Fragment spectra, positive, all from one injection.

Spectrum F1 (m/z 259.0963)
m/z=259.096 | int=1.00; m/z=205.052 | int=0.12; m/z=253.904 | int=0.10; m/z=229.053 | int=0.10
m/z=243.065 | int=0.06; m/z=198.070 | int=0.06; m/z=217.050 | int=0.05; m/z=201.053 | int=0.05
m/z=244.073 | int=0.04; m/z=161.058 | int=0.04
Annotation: Tentative composition C15H15O4+. Retention time: 10.9 min.

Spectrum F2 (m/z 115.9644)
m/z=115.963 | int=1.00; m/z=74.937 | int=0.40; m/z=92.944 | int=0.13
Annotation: Reads as inorganic or metal-containing ion. This scan alone may not settle the call. Retention time: 11.0 min.

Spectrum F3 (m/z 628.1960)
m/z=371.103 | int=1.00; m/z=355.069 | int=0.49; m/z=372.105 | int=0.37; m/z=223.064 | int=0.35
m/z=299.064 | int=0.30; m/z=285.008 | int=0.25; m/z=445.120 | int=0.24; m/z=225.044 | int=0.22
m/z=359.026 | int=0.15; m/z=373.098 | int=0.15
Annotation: Reads as siloxane background ion. Retention time: 11.1 min.

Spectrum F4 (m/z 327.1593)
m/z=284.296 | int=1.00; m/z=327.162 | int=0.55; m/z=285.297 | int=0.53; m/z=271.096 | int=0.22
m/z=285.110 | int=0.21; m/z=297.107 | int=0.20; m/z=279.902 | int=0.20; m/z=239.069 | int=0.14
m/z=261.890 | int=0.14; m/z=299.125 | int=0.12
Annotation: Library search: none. No formula scored well. Precursor loses C4H8 to 271.096. Retention time: 11.5 min.

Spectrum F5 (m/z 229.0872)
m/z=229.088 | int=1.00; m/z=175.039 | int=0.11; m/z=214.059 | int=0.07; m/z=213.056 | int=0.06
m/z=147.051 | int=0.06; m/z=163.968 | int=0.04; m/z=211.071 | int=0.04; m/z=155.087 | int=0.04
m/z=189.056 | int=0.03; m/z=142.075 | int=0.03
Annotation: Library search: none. No formula scored well. Precursor loses C2H2O3 to 155.087. Retention time: 11.0 min.

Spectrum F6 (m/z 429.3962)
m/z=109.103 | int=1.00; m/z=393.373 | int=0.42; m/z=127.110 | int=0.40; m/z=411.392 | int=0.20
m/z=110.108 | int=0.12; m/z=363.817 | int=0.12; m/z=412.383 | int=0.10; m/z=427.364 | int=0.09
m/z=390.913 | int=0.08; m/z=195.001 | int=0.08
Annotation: Tentative composition C26H53O4+. This scan alone may not settle the call. Retention time: 11.4 min.

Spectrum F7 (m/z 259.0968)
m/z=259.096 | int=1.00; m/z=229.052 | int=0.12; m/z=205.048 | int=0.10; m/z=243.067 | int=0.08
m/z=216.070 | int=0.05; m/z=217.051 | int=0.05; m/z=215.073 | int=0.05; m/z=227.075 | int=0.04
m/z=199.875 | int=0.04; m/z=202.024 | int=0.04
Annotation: Ion formula C15H15O4+; adduct and structure open. Retention time: 10.7 min.

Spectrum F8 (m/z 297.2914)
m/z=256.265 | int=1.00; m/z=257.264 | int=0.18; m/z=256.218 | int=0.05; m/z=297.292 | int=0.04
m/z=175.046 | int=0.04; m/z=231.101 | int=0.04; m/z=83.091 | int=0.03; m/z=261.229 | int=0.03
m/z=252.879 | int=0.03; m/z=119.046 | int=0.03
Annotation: Tentative composition C18H37N2O+. This scan alone may not settle the call. Retention time: 10.6 min.

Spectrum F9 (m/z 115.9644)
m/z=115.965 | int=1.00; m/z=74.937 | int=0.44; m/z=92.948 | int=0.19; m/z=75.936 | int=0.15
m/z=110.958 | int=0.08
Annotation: Reads as inorganic or metal-containing ion. Retention time: 10.9 min.

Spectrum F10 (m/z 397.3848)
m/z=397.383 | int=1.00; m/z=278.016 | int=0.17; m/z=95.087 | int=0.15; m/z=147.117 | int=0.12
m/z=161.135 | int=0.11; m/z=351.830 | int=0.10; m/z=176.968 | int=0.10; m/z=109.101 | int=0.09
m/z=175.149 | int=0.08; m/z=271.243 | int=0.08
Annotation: Tentative composition C29H49+. This scan alone may not settle the call. Retention time: 11.2 min.

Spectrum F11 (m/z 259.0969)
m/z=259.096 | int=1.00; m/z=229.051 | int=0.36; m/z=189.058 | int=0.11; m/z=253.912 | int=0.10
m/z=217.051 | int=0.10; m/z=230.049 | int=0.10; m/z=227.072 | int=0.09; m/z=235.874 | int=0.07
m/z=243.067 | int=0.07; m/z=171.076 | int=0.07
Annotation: Tentative composition C15H15O4+. Retention time: 11.5 min.

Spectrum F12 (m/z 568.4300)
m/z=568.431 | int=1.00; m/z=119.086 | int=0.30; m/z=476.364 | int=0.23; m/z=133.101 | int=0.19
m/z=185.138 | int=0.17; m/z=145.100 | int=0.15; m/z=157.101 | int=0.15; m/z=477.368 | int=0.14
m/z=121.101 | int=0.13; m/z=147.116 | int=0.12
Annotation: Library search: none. No formula scored well. Precursor loses C3H9NO2 to 477.368. By mass alone: 157.101 C12H13+, 133.101 C10H13+, 121.101 C9H13+, 119.086 C9H11+. Retention time: 11.4 min.

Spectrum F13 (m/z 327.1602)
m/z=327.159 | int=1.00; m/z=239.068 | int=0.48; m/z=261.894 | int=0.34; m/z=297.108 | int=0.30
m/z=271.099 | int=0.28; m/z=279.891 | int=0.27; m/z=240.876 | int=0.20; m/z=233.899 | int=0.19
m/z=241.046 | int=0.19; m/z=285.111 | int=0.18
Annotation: Tentative composition C20H23O4+. Some main peaks are unassigned, so the spectrum may be mixed. Retention time: 10.9 min.

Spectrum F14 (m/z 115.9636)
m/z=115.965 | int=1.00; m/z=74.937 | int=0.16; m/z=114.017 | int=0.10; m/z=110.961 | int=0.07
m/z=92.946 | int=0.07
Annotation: Reads as inorganic or metal-containing ion. This scan alone may not settle the call. Retention time: 11.0 min.

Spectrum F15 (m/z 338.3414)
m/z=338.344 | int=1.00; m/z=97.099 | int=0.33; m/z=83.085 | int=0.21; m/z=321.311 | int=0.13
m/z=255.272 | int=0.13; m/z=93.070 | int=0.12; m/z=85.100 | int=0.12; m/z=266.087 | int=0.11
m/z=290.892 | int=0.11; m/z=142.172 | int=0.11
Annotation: Ion formula C22H44NO+; adduct and structure open. Retention time: 11.3 min.

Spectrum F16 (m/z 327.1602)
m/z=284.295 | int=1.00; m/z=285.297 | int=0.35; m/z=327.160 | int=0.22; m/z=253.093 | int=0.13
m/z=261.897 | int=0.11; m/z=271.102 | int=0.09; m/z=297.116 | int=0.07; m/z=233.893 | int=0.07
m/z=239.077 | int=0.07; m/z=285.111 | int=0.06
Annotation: Tentative composition C20H23O4+. Some main peaks are unassigned, so the spectrum may be mixed. Retention time: 11.5 min.

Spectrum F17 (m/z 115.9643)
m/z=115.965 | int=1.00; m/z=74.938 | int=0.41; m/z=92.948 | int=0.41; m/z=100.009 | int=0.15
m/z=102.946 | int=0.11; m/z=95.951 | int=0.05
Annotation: Reads as nickel adduct ion (NiC2H4NO+). Retention time: 10.9 min.

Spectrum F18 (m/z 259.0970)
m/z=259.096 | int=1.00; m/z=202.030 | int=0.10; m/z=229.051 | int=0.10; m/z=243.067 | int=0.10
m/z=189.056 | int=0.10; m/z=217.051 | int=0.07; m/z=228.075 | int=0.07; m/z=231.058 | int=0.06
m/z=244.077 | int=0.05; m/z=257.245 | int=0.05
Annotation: Tentative composition C15H15O4+. Retention time: 10.9 min.

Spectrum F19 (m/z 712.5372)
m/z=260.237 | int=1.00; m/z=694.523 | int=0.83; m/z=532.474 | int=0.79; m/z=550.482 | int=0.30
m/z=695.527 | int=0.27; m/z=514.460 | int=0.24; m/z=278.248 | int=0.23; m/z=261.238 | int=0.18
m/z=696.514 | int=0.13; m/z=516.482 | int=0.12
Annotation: Assigned ions: 694.523 C40H72NO8+, 532.474 C34H62NO3+, 260.237 C18H30N+. A weak lead: HexCer 34:3;O3, C40H73NO9, [M+H]+. Retention time: 11.1 min.

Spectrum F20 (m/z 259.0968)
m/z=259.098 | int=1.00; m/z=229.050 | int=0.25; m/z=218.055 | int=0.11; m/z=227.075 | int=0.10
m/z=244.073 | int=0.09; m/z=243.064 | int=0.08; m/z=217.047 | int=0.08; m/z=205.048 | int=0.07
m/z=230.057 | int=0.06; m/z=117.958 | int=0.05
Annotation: Ion formula C15H15O4+; adduct and structure open. Retention time: 10.9 min.

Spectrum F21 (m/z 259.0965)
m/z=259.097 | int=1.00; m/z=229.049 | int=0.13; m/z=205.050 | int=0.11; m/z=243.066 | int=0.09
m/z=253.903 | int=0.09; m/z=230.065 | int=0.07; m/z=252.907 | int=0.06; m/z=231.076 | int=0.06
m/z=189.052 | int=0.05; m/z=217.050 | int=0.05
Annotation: Fragments: 243.066 C14H11O4+, 229.049 C13H9O4+, 205.050 C11H9O4+. Ion formula C15H15O4+; adduct and structure open. Retention time: 10.8 min.

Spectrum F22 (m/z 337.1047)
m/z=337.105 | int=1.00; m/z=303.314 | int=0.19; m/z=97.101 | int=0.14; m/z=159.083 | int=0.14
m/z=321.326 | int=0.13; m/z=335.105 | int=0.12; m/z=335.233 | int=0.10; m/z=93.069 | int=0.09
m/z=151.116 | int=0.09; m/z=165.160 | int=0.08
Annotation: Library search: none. No formula scored well. By mass alone: 97.101 C7H13+. Retention time: 11.5 min.

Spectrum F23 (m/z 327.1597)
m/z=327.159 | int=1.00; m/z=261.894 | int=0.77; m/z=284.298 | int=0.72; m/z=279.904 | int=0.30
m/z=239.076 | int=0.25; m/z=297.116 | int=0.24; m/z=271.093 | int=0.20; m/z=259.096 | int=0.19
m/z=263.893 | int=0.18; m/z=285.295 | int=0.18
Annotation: Tentative composition C20H23O4+. This scan alone may not settle the call. Some main peaks are unassigned, so the spectrum may be mixed. Retention time: 11.5 min.

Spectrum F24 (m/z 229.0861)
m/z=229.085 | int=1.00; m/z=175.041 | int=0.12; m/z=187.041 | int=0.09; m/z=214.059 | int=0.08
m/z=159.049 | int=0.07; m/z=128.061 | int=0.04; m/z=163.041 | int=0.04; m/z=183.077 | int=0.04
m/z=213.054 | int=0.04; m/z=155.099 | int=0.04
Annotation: Ion formula C14H13O3+; adduct and structure open. Retention time: 11.5 min.

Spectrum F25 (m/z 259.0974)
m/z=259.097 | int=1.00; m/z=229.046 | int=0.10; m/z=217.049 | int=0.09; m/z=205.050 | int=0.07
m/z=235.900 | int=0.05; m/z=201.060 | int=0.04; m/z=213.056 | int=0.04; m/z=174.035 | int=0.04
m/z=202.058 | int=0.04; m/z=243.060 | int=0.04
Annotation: Assigned ions: 217.049 C12H9O4+, 213.056 C13H9O3+, 205.050 C11H9O4+. Ion formula C15H15O4+; adduct and structure open. Retention time: 10.7 min.

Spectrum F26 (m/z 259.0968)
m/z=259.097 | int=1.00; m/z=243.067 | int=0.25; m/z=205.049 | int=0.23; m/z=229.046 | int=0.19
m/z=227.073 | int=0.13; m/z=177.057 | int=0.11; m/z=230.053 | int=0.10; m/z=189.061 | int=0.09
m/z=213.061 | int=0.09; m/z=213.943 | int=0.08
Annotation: Assigned ions: 243.067 C14H11O4+, 205.049 C11H9O4+. Tentative composition C15H15O4+. Retention time: 11.5 min.

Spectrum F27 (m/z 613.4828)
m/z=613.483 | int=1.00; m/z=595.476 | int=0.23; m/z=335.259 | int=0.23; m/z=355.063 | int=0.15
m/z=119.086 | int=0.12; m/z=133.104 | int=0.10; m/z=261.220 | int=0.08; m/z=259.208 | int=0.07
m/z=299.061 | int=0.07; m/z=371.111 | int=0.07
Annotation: Likely formula C39H64O5 ([M+H]+, ion C39H65O5+). Retention time: 11.2 min.

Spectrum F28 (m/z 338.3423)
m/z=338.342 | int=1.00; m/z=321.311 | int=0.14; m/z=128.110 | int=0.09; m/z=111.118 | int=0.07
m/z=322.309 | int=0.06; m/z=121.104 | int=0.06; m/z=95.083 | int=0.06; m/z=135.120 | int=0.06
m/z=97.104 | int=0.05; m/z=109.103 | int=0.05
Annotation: Ion formula C22H44NO+; adduct and structure open. Retention time: 11.3 min.

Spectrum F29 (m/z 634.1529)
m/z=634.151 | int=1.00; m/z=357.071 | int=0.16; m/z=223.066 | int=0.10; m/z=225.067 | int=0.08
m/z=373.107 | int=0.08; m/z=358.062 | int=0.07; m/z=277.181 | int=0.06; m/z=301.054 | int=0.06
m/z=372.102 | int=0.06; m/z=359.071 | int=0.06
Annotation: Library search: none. Tentative formulas, best first: C25H33NO16P+ (100% of fragment height). Retention time: 11.2 min.

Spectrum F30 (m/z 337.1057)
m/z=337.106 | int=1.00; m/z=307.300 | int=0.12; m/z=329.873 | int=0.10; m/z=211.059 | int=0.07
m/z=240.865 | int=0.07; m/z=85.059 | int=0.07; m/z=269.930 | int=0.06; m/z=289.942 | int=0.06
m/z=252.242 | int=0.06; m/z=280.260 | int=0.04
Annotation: Tentative composition C18H18NaO5+. This scan alone may not settle the call. Retention time: 10.6 min.

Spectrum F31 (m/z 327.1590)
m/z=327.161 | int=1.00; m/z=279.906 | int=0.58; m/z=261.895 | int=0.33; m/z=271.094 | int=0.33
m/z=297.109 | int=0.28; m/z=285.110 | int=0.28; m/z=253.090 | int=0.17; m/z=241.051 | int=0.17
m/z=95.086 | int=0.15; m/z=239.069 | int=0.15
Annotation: Main product ions: 285.110 C17H17O4+, 271.094 C16H15O4+, 241.051 C14H9O4+, 95.086 C7H11+. Tentative composition C20H23O4+. Some main peaks are unassigned, so the spectrum may be mixed. Retention time: 10.9 min.

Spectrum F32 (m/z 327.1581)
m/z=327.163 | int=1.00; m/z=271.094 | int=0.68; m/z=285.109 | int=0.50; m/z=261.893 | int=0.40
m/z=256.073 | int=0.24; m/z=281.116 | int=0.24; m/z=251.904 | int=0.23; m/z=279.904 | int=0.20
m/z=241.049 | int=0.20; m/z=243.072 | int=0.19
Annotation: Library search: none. No formula scored well. Precursor loses C3H6 to 285.109, C2H6O to 281.116, C4H8 to 271.094. Retention time: 10.9 min.

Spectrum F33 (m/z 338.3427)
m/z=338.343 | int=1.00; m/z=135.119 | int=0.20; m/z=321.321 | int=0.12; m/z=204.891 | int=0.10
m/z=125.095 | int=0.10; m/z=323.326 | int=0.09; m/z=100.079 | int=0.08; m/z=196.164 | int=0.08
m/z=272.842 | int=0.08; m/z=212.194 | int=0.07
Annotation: Tentative composition C22H44NO+. This scan alone may not settle the call. Retention time: 11.5 min.

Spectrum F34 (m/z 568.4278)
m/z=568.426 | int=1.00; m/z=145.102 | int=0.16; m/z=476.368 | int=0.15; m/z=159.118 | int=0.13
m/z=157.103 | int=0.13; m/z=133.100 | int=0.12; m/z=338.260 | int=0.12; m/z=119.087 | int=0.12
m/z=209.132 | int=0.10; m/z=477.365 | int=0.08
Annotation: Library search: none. No formula scored well. Precursor loses C3H9NO2 to 477.365. By mass alone: 159.118 C12H15+, 145.102 C11H13+, 119.087 C9H11+. Retention time: 11.4 min.

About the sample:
Sample origin: Citrus sinensis
Acquired on: maXis 4G
Study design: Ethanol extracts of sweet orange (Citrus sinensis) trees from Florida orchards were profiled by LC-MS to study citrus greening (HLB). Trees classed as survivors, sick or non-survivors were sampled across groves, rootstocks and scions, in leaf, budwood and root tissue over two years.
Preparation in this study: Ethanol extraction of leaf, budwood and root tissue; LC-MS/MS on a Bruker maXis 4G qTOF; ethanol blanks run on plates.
Extract: ethanol
Health: Sick
Genotype: rootstock Swingle
Setting: orchard grove
Material: Budwood
Strain: Valencia scion
Disease rating: 4.5
Data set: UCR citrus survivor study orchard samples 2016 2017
